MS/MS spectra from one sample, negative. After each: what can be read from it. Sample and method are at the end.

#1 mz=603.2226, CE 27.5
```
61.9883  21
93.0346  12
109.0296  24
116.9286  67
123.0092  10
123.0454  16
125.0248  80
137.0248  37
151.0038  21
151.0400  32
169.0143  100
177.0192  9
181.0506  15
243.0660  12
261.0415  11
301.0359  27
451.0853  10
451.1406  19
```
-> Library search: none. No confident formula. By mass alone: 125.0248 C6H5O3-, 123.0454 C7H7O2-, 109.0296 C6H5O2-, 93.0346 C6H5O-.

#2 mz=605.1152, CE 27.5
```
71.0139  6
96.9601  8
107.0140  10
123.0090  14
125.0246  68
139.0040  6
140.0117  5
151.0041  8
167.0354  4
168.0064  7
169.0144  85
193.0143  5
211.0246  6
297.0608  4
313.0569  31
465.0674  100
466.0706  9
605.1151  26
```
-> Tentatively COc1cc(OC2OC(COC(=O)c3cc(O)c(O)c(O)c3)C(O)C(O)C2OC(=O)c2cc(O)c(O)c(O)c2)ccc1O or a related isomer (C27H26O16, [M-H]-).
Peaks:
m/z 71.0139 C3H3O2-
m/z 125.0246 C6H5O3-
m/z 169.0144 C7H5O5-
m/z 193.0143 C9H5O5-
m/z 211.0246 C9H7O6-
m/z 313.0569 C13H13O9-
m/z 465.0674 C20H17O13-
m/z 605.1151 C27H25O16- precursor
Ranked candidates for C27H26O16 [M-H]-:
COc1cc(OC2OC(COC(=O)c3cc(O)c(O)c(O)c3)C(O)C(O)C2OC(=O)c2cc(O)c(O)c(O)c2)ccc1O (10%)
not listed (90%)

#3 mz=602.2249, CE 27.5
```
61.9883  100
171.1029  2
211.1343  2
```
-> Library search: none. Formula candidates: C30H36NO12- 0.71.

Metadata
Study organism: Callistemon rigidus
Acquired on: Q Exactive
Dataset: Reference metabolome of Callistemon rigidus, several tissues, redundant spectra removed
